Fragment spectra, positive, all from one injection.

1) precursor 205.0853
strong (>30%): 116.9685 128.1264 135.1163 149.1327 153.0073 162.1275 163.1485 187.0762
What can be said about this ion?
Tentative composition C12H13O3+. A better scan would help confirm this. RT 392 s.

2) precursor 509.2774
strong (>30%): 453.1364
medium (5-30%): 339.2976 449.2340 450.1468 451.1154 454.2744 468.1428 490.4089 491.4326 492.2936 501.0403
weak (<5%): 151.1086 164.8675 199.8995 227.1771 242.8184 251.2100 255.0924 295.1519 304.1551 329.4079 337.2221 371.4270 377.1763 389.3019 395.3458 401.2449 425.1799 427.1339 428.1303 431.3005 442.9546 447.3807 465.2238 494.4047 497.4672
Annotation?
Tentative composition C29H43NaO4P+. This ion alone may not settle the call. RT 374 s.

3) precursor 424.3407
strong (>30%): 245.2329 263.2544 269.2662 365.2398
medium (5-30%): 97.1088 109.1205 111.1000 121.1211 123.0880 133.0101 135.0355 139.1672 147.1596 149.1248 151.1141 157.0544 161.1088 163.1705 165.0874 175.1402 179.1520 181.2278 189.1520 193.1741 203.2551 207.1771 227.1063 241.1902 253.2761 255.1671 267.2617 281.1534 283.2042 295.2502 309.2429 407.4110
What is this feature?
Tentative composition C25H46NO4+. A better scan would help confirm this. RT 395 s.

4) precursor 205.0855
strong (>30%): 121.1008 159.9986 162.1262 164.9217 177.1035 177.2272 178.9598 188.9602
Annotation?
Tentative composition C12H13O3+. A better scan would help confirm this. RT 425 s.

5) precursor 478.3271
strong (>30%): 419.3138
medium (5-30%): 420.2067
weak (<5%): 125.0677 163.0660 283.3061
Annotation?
Tentatively the lipid LPC O-16:2 (C24H48NO6P, [M+H]+). A better scan would help confirm this. Confidence 0.68. RT 450 s.

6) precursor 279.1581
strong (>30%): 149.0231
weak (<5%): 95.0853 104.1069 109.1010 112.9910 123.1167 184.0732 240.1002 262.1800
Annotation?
[M+H]+ of C16H22O4; a weak lead is Dibutyl phthalate, CCCCOC(=O)c1ccccc1C(=O)OCCCC or something close to it. Likely class: Benzene and substituted derivatives. Confidence 0.51. RT 405 s.
Candidates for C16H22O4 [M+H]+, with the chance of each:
- Dibutyl phthalate, CCCCOC(=O)c1ccccc1C(=O)OCCCC 51%
- Diisobutyl phthalate, CC(C)COC(=O)c1ccccc1C(=O)OCC(C)C 7%
- MEHP, CCCCC(CC)COC(=O)c1ccccc1C(=O)O 5%
- something else 37%
Annotated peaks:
- 149.0231 C8H5O3+ loss of C8H18O

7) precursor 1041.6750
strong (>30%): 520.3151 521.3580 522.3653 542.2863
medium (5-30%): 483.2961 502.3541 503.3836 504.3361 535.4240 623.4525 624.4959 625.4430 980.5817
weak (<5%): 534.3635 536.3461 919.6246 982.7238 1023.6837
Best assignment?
Tentative composition C52H101N2O14P2+. What was isolated is the M+2 isotope of that ion. RT 415 s.

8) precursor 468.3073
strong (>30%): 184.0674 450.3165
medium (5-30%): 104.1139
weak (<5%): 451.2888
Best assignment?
Composition C22H47NO7P+; not identified further. Much of the strong signal is not assigned to this ion. RT 371 s.

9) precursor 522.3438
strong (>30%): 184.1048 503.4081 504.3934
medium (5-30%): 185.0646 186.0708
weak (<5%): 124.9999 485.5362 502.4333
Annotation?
Tentative composition C26H51NO7P+. What was isolated is the M+2 isotope of that ion. RT 407 s.

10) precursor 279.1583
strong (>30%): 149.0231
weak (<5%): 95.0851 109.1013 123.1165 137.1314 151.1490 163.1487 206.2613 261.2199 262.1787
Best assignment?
[M+H]+ of C16H22O4; a weak lead is Dibutyl phthalate, CCCCOC(=O)c1ccccc1C(=O)OCCCC or something close to it. Likely class: Benzene and substituted derivatives. Confidence 0.52. RT 433 s.
Candidates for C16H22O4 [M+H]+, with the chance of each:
- Dibutyl phthalate, CCCCOC(=O)c1ccccc1C(=O)OCCCC 52%
- Diisobutyl phthalate, CC(C)COC(=O)c1ccccc1C(=O)OCC(C)C 7%
- MEHP, CCCCC(CC)COC(=O)c1ccccc1C(=O)O 5%
- something else 36%
Annotated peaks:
- 149.0231 C8H5O3+ loss of C8H18O

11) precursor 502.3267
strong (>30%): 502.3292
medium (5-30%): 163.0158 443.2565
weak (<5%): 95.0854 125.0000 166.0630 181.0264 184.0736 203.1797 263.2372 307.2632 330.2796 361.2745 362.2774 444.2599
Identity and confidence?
Tentative composition C26H49NO6P+. Confidence 0.88. RT 410 s.
Annotated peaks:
- 95.0854 C7H11+
- 125.0000 C2H6O4P+
- 163.0158 C5H8O4P+
- 181.0264 C5H10O5P+
- 184.0736 C5H15NO4P+
- 361.2745 C23H37O3+ loss of C3H12NO3P
- 443.2565 C23H40O6P+ loss of C3H9N
- 502.3292 precursor

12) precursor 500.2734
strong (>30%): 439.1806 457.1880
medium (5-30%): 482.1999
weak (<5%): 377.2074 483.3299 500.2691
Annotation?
Composition C23H44NNaO7P+; not identified further. A better scan would help confirm this. Much of the strong signal is not assigned to this ion. RT 425 s.

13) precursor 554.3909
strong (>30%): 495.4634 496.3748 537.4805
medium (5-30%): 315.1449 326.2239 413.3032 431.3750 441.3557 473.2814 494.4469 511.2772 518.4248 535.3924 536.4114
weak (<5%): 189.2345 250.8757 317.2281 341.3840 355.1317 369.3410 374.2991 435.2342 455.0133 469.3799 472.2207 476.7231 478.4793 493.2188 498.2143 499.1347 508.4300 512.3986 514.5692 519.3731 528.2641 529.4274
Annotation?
Tentative composition C26H57N3O7P+. A better scan would help confirm this. RT 440 s.

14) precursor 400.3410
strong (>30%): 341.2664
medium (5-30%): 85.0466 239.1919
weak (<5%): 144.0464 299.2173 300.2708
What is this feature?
Composition C23H46NO4+; not identified further. RT 435 s.

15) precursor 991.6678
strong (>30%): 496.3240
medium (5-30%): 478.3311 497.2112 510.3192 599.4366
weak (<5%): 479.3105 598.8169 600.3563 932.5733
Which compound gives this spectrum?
Composition C48H101N2O14P2+; not identified further. A better scan would help confirm this. Confidence 0.96. RT 447 s.

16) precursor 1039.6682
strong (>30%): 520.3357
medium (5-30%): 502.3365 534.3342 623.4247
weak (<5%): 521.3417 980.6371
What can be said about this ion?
Tentative composition C52H101N2O14P2+. A better scan would help confirm this. Much of the strong signal is not assigned to this ion. RT 410 s.

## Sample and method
MS platform: LTQ Velos ETD
Run type: pooled QC
Method: LC-MS/MS lipidomics positive mode
Study: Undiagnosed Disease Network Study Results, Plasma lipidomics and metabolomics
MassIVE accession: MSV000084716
